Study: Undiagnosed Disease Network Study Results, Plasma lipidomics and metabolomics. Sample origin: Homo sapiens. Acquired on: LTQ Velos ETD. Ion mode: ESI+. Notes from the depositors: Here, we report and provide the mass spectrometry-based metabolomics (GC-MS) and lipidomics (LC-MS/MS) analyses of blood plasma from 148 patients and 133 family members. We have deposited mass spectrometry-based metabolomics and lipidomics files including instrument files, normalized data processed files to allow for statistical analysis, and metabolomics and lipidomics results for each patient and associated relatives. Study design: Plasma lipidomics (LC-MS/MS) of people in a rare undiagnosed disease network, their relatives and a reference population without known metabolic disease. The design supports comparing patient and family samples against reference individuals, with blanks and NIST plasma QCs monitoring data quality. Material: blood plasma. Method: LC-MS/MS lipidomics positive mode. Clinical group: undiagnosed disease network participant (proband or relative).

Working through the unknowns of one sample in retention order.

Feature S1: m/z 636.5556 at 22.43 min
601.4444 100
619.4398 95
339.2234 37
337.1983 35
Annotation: Tentative composition C39H74NO5+. A better scan would help confirm this. Some main peaks are unassigned, so the spectrum may be mixed.

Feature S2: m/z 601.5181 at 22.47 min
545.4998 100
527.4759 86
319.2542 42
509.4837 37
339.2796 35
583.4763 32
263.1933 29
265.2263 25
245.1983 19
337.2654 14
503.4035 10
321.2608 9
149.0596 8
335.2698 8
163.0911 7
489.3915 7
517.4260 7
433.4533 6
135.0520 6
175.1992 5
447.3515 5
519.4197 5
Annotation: Tentative composition C39H69O4+. A better scan would help confirm this. Some main peaks are unassigned, so the spectrum may be mixed.

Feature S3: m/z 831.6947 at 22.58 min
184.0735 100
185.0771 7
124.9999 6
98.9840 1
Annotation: Ion C47H96N2O7P+, likely [M+H]+ of C47H95N2O7P; structure open.
Annotated peaks: 184.0735 C5H15NO4P+; 124.9999 C2H6O4P+

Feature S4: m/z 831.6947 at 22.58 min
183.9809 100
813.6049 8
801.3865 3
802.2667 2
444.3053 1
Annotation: Tentative composition C47H96N2O7P+. A better scan would help confirm this.

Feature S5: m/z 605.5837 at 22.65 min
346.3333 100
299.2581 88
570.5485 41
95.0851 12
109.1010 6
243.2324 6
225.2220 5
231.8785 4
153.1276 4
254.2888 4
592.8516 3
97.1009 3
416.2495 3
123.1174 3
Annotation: Mass differences fit H2O + NH3 to 570.5485. By mass alone: 109.1010 C8H13+, 95.0851 C7H11+. Formula: undetermined. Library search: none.

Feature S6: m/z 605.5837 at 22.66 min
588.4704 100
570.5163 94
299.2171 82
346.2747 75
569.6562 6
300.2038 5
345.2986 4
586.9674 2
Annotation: Likely inorganic or metal-containing ion. A better scan would help confirm this.

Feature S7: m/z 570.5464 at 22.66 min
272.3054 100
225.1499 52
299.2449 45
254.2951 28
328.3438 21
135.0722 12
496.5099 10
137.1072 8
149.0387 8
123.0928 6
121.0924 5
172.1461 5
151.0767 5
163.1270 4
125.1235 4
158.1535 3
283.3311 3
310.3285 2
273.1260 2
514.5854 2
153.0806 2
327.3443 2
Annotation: Tentative composition C35H72NO4+. A better scan would help confirm this.

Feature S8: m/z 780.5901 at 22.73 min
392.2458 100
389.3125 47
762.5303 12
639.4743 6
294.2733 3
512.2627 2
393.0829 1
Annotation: Ion formula C45H83NO7P+; adduct and structure open. A better scan would help confirm this.

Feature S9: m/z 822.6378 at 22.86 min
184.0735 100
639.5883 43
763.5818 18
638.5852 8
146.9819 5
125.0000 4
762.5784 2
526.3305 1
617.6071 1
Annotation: Tentatively the lipid PC O-40:5 (C48H88NO7P, [M+H]+).
Annotated peaks: 639.5883 C47H75+; 184.0735 C5H15NO4P+

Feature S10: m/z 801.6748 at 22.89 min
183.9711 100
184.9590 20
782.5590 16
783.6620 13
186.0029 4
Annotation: Tentative composition C46H92N2O6P+. What was isolated is the M+2 isotope of that ion.

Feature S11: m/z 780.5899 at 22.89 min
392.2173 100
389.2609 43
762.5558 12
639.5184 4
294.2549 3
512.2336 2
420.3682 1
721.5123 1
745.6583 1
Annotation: Tentative composition C45H83NO7P+.

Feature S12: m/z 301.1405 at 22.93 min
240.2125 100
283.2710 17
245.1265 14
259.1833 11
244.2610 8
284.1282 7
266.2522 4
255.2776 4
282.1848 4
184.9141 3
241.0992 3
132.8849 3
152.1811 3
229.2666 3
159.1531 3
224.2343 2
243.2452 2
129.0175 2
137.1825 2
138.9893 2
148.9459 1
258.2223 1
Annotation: Tentative composition C16H22NaO4+. A better scan would help confirm this. Some main peaks are unassigned, so the spectrum may be mixed.

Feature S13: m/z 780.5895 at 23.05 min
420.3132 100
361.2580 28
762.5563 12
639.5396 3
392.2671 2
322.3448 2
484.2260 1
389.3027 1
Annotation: Tentative composition C45H83NO7P+. A better scan would help confirm this.

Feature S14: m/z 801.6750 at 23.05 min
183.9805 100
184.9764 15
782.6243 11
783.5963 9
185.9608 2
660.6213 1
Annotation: Likely the lipid SM 41:2;O2 (C46H91N2O6P, [M+H]+). What was isolated is the M+2 isotope of that ion.

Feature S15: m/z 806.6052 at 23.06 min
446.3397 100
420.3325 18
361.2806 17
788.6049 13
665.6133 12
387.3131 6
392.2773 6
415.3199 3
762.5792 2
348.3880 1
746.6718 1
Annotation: Ion formula C47H85NO7P+; adduct and structure open. A better scan would help confirm this.
Annotated peaks: 446.3397 C24H49NO4P+

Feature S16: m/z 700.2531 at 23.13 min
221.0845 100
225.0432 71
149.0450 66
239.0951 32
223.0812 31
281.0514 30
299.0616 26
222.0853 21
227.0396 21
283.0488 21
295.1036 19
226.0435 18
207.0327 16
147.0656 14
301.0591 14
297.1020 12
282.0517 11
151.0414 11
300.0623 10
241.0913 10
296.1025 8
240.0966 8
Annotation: By mass alone: 149.0450 C5H9O5+, 147.0656 C6H11O4+. Formula: undetermined. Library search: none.

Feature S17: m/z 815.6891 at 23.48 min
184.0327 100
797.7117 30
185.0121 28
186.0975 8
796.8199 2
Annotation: Tentative composition C47H94N2O6P+. What was isolated is the M+2 isotope of that ion.

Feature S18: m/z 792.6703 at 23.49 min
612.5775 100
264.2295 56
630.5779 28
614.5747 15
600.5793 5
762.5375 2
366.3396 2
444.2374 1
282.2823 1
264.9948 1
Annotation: Tentative composition C48H90NO7+. A better scan would help confirm this.

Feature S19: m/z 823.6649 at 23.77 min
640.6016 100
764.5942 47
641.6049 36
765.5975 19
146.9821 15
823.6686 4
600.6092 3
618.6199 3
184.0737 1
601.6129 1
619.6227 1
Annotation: Ion C46H93N2NaO6P+, likely [M+Na]+ of C46H93N2O6P; structure open. Likely class: Sphingolipids.
Annotated peaks: 823.6686 C46H93N2NaO6P+ precursor; 764.5942 C43H84NNaO6P+; 146.9821 C2H5NaO4P+

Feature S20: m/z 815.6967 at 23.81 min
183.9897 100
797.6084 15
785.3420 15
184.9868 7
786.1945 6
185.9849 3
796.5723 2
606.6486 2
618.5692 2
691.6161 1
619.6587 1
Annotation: Tentative composition C47H96N2O6P+. A better scan would help confirm this.

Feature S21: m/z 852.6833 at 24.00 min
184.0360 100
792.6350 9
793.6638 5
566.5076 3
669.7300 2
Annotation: Tentative composition C50H95NO7P+. A better scan would help confirm this.

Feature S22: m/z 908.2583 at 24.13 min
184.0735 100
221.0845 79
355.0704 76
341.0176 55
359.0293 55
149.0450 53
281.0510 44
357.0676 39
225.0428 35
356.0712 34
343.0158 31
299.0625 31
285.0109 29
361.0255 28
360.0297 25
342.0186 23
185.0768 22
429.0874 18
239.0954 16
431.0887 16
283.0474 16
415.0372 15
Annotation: By mass alone: 149.0450 C5H9O5+. Formula: undetermined. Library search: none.
